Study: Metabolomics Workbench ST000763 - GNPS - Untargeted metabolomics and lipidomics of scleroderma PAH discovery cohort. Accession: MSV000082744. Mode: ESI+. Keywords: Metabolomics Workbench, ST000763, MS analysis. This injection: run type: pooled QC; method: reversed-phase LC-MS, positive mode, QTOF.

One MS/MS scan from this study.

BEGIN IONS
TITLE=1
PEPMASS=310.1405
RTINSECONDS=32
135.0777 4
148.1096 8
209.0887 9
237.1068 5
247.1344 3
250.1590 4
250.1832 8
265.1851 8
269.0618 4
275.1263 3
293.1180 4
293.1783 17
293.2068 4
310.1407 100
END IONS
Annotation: Tentative composition C17H19F3NO+.
